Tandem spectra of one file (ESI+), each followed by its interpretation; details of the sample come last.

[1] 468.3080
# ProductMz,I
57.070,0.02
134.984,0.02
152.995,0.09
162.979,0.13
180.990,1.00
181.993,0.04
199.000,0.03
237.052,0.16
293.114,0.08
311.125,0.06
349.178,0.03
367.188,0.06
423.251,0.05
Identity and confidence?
Likely formula C22H43O7P ([M+NH4]+, ion C22H47NO7P+). Elutes at 4.7 min.
Peak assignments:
  152.995 = C3H6O5P+
  162.979 = C4H4O5P+
  180.990 = C4H6O6P+
  237.052 = C8H14O6P+
  311.125 = C12H24O7P+
  367.188 = C16H32O7P+
  423.251 = C20H40O7P+ loss of C2H7N

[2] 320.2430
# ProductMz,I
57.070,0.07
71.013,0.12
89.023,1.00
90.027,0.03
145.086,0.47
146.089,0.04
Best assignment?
Tentatively dibutyl 2-butoxybutanedioate, CCCCOC(=O)CC(OCCCC)C(=O)OCCCC (C16H30O5, [M+NH4]+). Elutes at 4.7 min.
Structure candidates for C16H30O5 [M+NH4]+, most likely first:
  dibutyl 2-butoxybutanedioate, CCCCOC(=O)CC(OCCCC)C(=O)OCCCC, p=55%
  bis(2-methylpropyl) 2-(2-methylpropoxy)butanedioate, CC(C)COC(=O)CC(OCC(C)C)C(=O)OCC(C)C, p=15%
  bis(2-methylpropyl) 2-butoxybutanedioate, CCCCOC(CC(=O)OCC(C)C)C(=O)OCC(C)C, p=4%
  none of these, p=26%
Peak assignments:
  57.070 = C4H9+
  71.013 = C3H3O2+
  89.023 = C3H5O3+
  145.086 = C7H13O3+

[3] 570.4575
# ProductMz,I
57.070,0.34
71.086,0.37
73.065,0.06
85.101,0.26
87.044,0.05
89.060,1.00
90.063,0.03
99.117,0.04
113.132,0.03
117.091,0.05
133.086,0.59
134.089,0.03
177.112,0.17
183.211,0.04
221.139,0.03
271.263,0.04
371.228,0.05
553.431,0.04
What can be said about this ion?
[M+NH4]+ of C29H60O9; a weak lead is CCCCCCCCCCCCCOCCOCCOCCOCCOCCOCCOCCOCCO or something close to it. Likely class: Organooxygen compounds. Elutes at 4.7 min.
Structure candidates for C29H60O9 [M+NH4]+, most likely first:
  CCCCCCCCCCCCCOCCOCCOCCOCCOCCOCCOCCOCCO, p=41%
  CC(C)CCCCCCCCCCOCCOCCOCCOCCOCCOCCOCCOCCO, p=10%
  none of these, p=49%
Peak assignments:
  57.070 = C4H9+
  71.086 = C5H11+
  73.065 = C4H9O+
  85.101 = C6H13+
  87.044 = C4H7O2+
  89.060 = C4H9O2+
  99.117 = C7H15+
  117.091 = C6H13O2+
  133.086 = C6H13O3+
  177.112 = C8H17O4+
  371.228 = C16H35O9+

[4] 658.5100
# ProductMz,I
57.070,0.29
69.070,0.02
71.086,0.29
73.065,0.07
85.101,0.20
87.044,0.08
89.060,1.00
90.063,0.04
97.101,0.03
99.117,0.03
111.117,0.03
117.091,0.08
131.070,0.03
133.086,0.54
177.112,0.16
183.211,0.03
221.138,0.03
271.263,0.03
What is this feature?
[M+NH4]+ of C33H68O11; a weak lead is C13-Alcohol-10-ethoxylate, CCCCCCCCCCCCCOCCOCCOCCOCCOCCOCCOCCOCCOCCOCCO or something close to it. Likely class: Organooxygen compounds. Elutes at 4.7 min.
Structure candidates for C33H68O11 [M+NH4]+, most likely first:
  C13-Alcohol-10-ethoxylate, CCCCCCCCCCCCCOCCOCCOCCOCCOCCOCCOCCOCCOCCOCCO, p=38%
  CC(C)CCCCCCCCCCOCCOCCOCCOCCOCCOCCOCCOCCOCCOCCO, p=4%
  none of these, p=58%
Peak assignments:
  57.070 = C4H9+
  71.086 = C5H11+
  73.065 = C4H9O+
  85.101 = C6H13+
  87.044 = C4H7O2+
  89.060 = C4H9O2+
  117.091 = C6H13O2+
  133.086 = C6H13O3+
  177.112 = C8H17O4+

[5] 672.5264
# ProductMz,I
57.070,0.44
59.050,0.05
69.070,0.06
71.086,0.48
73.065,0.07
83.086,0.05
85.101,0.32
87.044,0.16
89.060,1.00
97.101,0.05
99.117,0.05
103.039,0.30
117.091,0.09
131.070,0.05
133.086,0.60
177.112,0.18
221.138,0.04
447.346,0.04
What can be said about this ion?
[M+NH4]+ of C34H70O11; a weak lead is CCCCCCCCCCCCCCOCCOCCOCCOCCOCCOCCOCCOCCOCCOCCO or something close to it. Likely class: Organooxygen compounds. Elutes at 4.7 min.
Structure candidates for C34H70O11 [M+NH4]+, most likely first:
  CCCCCCCCCCCCCCOCCOCCOCCOCCOCCOCCOCCOCCOCCOCCO, p=58%
  none of these, p=42%
Peak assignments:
  57.070 = C4H9+
  59.050 = C3H7O+
  69.070 = C5H9+
  71.086 = C5H11+
  73.065 = C4H9O+
  83.086 = C6H11+
  85.101 = C6H13+
  87.044 = C4H7O2+
  89.060 = C4H9O2+
  97.101 = C7H13+
  99.117 = C7H15+
  103.039 = C4H7O3+
  117.091 = C6H13O2+
  131.070 = C6H11O3+
  133.086 = C6H13O3+
  177.112 = C8H17O4+

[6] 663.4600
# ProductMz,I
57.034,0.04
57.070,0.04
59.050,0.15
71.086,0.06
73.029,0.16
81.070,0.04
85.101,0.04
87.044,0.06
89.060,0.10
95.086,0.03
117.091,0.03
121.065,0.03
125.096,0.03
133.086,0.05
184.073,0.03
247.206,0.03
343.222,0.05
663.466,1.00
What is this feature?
Low-mass fragments fit 133.086 C6H13O3+, 95.086 C7H11+, 89.060 C4H9O2+, 87.044 C4H7O2+, 85.101 C6H13+, 81.070 C6H9+, 73.029 C3H5O2+, 71.086 C5H11+, 59.050 C3H7O+, 57.070 C4H9+, 57.034 C3H5O+. Often a marker: 133.086 (polyethylene glycol unit), 89.060 (polyethylene glycol unit); isomers are possible. Elutes at 4.7 min.

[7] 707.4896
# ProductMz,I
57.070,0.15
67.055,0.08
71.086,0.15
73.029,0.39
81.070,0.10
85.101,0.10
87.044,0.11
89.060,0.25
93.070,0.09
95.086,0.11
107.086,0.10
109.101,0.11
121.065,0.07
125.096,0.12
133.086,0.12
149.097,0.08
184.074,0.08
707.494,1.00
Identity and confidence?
Ion formula probably C35H72NaO12+. Likely class: Organooxygen compounds. This ion alone may not settle the call. Elutes at 4.7 min.
Peak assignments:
  57.070 = C4H9+
  67.055 = C5H7+
  71.086 = C5H11+
  73.029 = C3H5O2+
  81.070 = C6H9+
  85.101 = C6H13+
  87.044 = C4H7O2+
  89.060 = C4H9O2+
  93.070 = C7H9+
  95.086 = C7H11+
  107.086 = C8H11+
  109.101 = C8H13+
  121.065 = C8H9O+
  133.086 = C6H13O3+
  149.097 = C10H13O+
  184.074 = C9H12O4+•
  707.494 = precursor

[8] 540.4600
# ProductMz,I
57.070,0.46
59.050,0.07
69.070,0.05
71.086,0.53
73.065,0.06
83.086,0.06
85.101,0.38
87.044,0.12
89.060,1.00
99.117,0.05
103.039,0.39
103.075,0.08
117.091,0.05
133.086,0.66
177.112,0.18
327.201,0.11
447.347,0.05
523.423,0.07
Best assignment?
Low-mass fragments fit 117.091 C6H13O2+, 103.075 C5H11O2+, 103.039 C4H7O3+, 89.060 C4H9O2+, 87.044 C4H7O2+, 85.101 C6H13+, 83.086 C6H11+, 73.065 C4H9O+, 71.086 C5H11+, 59.050 C3H7O+, 57.070 C4H9+. Often a marker: 89.060 (polyethylene glycol unit); isomers are possible. Elutes at 4.8 min.

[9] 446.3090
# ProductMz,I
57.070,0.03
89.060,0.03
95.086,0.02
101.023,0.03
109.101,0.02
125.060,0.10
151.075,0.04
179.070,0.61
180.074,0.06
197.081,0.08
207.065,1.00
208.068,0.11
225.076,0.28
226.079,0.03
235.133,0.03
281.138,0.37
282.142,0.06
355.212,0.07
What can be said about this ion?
Likely formula C23H40O7 ([M+NH4]+, ion C23H44NO7+). Elutes at 4.8 min.
Peak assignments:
  125.060 = C7H9O2+
  179.070 = C10H11O3+
  197.081 = C10H13O4+
  207.065 = C11H11O4+
  225.076 = C11H13O5+

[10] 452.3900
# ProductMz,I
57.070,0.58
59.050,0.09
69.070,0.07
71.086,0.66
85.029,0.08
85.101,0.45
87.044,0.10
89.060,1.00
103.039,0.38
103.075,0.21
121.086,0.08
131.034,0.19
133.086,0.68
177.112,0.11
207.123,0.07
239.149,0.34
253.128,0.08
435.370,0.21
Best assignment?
Low-mass fragments fit 103.075 C5H11O2+, 103.039 C4H7O3+, 89.060 C4H9O2+, 87.044 C4H7O2+, 85.101 C6H13+, 85.029 C4H5O2+, 71.086 C5H11+, 69.070 C5H9+, 59.050 C3H7O+, 57.070 C4H9+. Often a marker: 89.060 (polyethylene glycol unit); isomers are possible. Elutes at 4.8 min.

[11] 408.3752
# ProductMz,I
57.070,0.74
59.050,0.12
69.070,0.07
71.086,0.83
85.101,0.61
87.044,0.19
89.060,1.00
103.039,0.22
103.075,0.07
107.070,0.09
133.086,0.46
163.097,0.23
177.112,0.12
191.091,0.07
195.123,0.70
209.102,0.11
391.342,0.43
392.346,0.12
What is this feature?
Low-mass fragments fit 107.070 C4H11O3+, 103.039 C4H7O3+, 89.060 C4H9O2+, 87.044 C4H7O2+, 85.101 C6H13+, 71.086 C5H11+, 69.070 C5H9+, 59.050 C3H7O+, 57.070 C4H9+. Often a marker: 89.060 (polyethylene glycol unit); isomers are possible. Elutes at 4.8 min.

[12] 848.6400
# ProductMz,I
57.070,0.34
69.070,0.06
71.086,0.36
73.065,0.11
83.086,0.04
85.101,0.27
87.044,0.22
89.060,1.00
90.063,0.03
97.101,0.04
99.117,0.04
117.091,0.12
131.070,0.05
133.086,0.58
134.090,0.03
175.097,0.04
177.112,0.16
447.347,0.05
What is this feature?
Low-mass fragments fit 117.091 C6H13O2+, 89.060 C4H9O2+, 87.044 C4H7O2+, 85.101 C6H13+, 73.065 C4H9O+, 71.086 C5H11+, 69.070 C5H9+, 57.070 C4H9+. Often a marker: 89.060 (polyethylene glycol unit); isomers are possible. Elutes at 4.8 min.

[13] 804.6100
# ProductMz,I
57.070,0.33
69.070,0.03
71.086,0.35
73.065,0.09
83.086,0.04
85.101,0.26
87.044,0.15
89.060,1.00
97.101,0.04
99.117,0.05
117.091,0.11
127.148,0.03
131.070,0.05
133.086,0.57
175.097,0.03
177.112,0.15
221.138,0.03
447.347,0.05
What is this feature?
[M+NH4]+ of C40H82O14; a weak lead is CCCCCCCCCCCCCCOCCOCCOCCOCCOCCOCCOCCOCCOCCOCCOCCOCCOCCO or something close to it. Likely class: Organooxygen compounds. Elutes at 4.8 min.
Structure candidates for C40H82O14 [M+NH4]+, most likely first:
  CCCCCCCCCCCCCCOCCOCCOCCOCCOCCOCCOCCOCCOCCOCCOCCOCCOCCO, p=52%
  none of these, p=48%
Peak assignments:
  57.070 = C4H9+
  71.086 = C5H11+
  73.065 = C4H9O+
  85.101 = C6H13+
  87.044 = C4H7O2+
  89.060 = C4H9O2+
  99.117 = C7H15+
  117.091 = C6H13O2+
  131.070 = C6H11O3+
  133.086 = C6H13O3+
  177.112 = C8H17O4+

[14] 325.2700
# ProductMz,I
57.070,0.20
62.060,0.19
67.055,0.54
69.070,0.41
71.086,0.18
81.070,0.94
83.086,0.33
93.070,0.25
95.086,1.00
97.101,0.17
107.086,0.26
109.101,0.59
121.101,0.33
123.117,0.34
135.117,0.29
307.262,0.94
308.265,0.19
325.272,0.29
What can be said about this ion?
Low-mass fragments fit 123.117 C9H15+, 109.101 C8H13+, 107.086 C8H11+, 97.101 C7H13+, 95.086 C7H11+, 93.070 C7H9+, 83.086 C6H11+, 81.070 C6H9+, 71.086 C5H11+, 69.070 C5H9+, 67.055 C5H7+, 62.060 C2H8NO+, 57.070 C4H9+. Elutes at 4.8 min.

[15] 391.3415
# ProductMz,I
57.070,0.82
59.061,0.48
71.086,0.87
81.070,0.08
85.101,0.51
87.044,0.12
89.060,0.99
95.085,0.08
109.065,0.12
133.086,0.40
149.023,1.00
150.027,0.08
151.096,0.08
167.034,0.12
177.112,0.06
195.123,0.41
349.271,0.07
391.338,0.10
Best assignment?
Composition C22H47O5+; not identified further. Likely class: Organooxygen compounds. Elutes at 4.9 min.
Peak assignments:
  57.070 = C4H9+
  71.086 = C5H11+
  81.070 = C6H9+
  85.101 = C6H13+
  87.044 = C4H7O2+
  95.085 = C7H11+
  109.065 = C7H9O+
  151.096 = C6H15O4+
  195.123 = C8H19O5+
  391.338 = precursor

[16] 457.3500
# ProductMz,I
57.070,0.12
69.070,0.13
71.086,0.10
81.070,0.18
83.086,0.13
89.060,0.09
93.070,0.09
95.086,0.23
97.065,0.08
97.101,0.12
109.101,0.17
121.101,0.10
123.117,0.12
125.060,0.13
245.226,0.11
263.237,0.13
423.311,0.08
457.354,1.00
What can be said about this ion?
Low-mass fragments fit 125.060 C7H9O2+, 123.117 C9H15+, 109.101 C8H13+, 97.101 C7H13+, 97.065 C6H9O+, 95.086 C7H11+, 93.070 C7H9+, 89.060 C4H9O2+, 83.086 C6H11+, 81.070 C6H9+, 71.086 C5H11+, 69.070 C5H9+, 57.070 C4H9+. Often a marker: 89.060 (polyethylene glycol unit); isomers are possible. Candidate ion formulas, none certain: C26H49O6+, score 0.45. Elutes at 4.9 min.

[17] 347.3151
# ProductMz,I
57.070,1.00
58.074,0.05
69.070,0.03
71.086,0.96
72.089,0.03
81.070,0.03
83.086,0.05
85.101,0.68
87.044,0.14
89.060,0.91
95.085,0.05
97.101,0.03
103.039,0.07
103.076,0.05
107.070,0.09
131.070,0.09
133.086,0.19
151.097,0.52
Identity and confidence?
[M+H]+ of C20H42O4; a weak lead is 2-[2-(2-tetradecoxyethoxy)ethoxy]ethanol, CCCCCCCCCCCCCCOCCOCCOCCO or something close to it. Likely class: Organooxygen compounds. Elutes at 4.9 min.
Structure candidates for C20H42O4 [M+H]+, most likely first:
  2-[2-(2-tetradecoxyethoxy)ethoxy]ethanol, CCCCCCCCCCCCCCOCCOCCOCCO, p=70%
  none of these, p=30%
Peak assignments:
  57.070 = C4H9+
  71.086 = C5H11+
  83.086 = C6H11+
  85.101 = C6H13+
  87.044 = C4H7O2+
  95.085 = C7H11+
  103.039 = C4H7O3+
  103.076 = C5H11O2+
  107.070 = C4H11O3+
  131.070 = C6H11O3+
  151.097 = C6H15O4+

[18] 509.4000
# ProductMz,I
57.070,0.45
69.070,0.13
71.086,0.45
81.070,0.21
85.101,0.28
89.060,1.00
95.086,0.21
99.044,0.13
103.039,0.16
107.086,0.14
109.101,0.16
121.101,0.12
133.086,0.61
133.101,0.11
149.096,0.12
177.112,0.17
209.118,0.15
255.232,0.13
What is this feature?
Low-mass fragments fit 149.096 C10H13O+, 133.101 C10H13+, 133.086 C6H13O3+, 109.101 C8H13+, 107.086 C8H11+, 103.039 C4H7O3+, 99.044 C5H7O2+, 95.086 C7H11+, 89.060 C4H9O2+, 85.101 C6H13+, 81.070 C6H9+, 71.086 C5H11+, 69.070 C5H9+, 57.070 C4H9+. Often a marker: 133.086 (polyethylene glycol unit), 89.060 (polyethylene glycol unit); isomers are possible. Elutes at 4.9 min.

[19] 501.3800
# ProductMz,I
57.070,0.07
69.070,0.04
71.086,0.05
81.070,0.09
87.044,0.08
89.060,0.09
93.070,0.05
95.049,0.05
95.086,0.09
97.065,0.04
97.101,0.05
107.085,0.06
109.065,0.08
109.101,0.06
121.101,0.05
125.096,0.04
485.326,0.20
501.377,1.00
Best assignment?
Ion formula probably C28H53O7+. A better scan would help confirm this. Elutes at 4.9 min.
Peak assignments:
  57.070 = C4H9+
  69.070 = C5H9+
  71.086 = C5H11+
  81.070 = C6H9+
  87.044 = C4H7O2+
  93.070 = C7H9+
  95.049 = C6H7O+
  95.086 = C7H11+
  97.065 = C6H9O+
  97.101 = C7H13+
  107.085 = C8H11+
  109.065 = C7H9O+
  109.101 = C8H13+
  501.377 = precursor

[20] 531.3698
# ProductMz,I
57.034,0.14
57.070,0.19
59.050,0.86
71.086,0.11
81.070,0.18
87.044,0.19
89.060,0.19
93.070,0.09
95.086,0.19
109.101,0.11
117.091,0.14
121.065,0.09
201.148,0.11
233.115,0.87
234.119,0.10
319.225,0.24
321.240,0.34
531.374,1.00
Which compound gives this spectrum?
Low-mass fragments fit 121.065 C8H9O+, 109.101 C8H13+, 95.086 C7H11+, 93.070 C7H9+, 89.060 C4H9O2+, 87.044 C4H7O2+, 81.070 C6H9+, 71.086 C5H11+, 59.050 C3H7O+, 57.070 C4H9+, 57.034 C3H5O+. Often a marker: 89.060 (polyethylene glycol unit); isomers are possible. Elutes at 4.9 min.

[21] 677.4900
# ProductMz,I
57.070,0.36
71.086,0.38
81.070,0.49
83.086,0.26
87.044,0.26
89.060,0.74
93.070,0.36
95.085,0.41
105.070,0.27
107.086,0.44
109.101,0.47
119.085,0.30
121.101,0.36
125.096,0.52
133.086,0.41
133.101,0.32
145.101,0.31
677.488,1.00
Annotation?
Low-mass fragments fit 145.101 C11H13+, 133.101 C10H13+, 133.086 C6H13O3+, 119.085 C9H11+, 109.101 C8H13+, 107.086 C8H11+, 105.070 C8H9+, 95.085 C7H11+, 93.070 C7H9+, 89.060 C4H9O2+, 87.044 C4H7O2+, 83.086 C6H11+, 81.070 C6H9+, 71.086 C5H11+, 57.070 C4H9+. Often a marker: 133.086 (polyethylene glycol unit), 89.060 (polyethylene glycol unit); isomers are possible. Elutes at 4.9 min.

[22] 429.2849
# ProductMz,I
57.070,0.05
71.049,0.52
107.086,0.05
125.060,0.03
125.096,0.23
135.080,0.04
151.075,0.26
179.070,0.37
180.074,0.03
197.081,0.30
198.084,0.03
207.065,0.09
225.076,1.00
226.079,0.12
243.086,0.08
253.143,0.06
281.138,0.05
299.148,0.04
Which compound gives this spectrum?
Likely formula C23H40O7 ([M+H]+, ion C23H41O7+). Elutes at 4.9 min.
Peak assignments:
  57.070 = C4H9+
  71.049 = C4H7O+
  107.086 = C8H11+
  135.080 = C9H11O+
  151.075 = C9H11O2+
  179.070 = C10H11O3+
  197.081 = C10H13O4+
  207.065 = C11H11O4+
  225.076 = C11H13O5+
  243.086 = C11H15O6+
  253.143 = C14H21O4+

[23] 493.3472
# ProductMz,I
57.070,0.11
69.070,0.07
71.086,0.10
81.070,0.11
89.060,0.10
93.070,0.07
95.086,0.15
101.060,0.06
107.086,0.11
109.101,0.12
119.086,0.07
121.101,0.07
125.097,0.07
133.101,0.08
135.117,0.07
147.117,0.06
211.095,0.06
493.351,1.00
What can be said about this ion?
Low-mass fragments fit 147.117 C11H15+, 135.117 C10H15+, 133.101 C10H13+, 119.086 C9H11+, 109.101 C8H13+, 107.086 C8H11+, 101.060 C5H9O2+, 95.086 C7H11+, 93.070 C7H9+, 89.060 C4H9O2+, 81.070 C6H9+, 71.086 C5H11+, 69.070 C5H9+, 57.070 C4H9+. Often a marker: 89.060 (polyethylene glycol unit); isomers are possible. Candidate ion formulas, none certain: C24H49N2O8+, score 0.24. Elutes at 4.9 min.

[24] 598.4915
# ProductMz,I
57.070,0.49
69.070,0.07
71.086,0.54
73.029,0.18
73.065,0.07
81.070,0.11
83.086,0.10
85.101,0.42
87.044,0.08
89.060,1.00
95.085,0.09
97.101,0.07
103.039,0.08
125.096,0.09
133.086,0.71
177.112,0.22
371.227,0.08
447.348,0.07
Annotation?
[M+NH4]+ of C31H64O9; a weak lead is CCCCCCCCCCCCCCCOCCOCCOCCOCCOCCOCCOCCOCCO or something close to it. Likely class: Organooxygen compounds. Elutes at 4.9 min.
Structure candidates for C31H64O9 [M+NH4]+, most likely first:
  CCCCCCCCCCCCCCCOCCOCCOCCOCCOCCOCCOCCOCCO, p=62%
  none of these, p=38%
Peak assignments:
  57.070 = C4H9+
  69.070 = C5H9+
  71.086 = C5H11+
  73.029 = C3H5O2+
  73.065 = C4H9O+
  81.070 = C6H9+
  83.086 = C6H11+
  85.101 = C6H13+
  87.044 = C4H7O2+
  95.085 = C7H11+
  97.101 = C7H13+
  103.039 = C4H7O3+
  371.227 = C16H35O9+

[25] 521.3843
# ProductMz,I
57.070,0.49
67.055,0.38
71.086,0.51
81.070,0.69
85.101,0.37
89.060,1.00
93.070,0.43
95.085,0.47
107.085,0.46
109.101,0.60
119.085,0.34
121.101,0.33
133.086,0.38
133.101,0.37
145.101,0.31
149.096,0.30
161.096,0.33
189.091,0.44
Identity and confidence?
Low-mass fragments fit 149.096 C10H13O+, 145.101 C11H13+, 133.101 C10H13+, 133.086 C6H13O3+, 119.085 C9H11+, 109.101 C8H13+, 107.085 C8H11+, 95.085 C7H11+, 93.070 C7H9+, 89.060 C4H9O2+, 85.101 C6H13+, 81.070 C6H9+, 71.086 C5H11+, 67.055 C5H7+, 57.070 C4H9+. Often a marker: 133.086 (polyethylene glycol unit), 89.060 (polyethylene glycol unit); isomers are possible. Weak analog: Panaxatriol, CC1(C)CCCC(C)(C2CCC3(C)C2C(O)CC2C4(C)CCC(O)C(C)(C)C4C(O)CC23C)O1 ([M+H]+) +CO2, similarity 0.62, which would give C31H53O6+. Elutes at 4.9 min.

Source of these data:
Organism or sample type: Homo sapiens
Instrument: Q Exactive
Extract: ethanol-water (9:1)
Time: day 3
Material: arm skin swab
Method: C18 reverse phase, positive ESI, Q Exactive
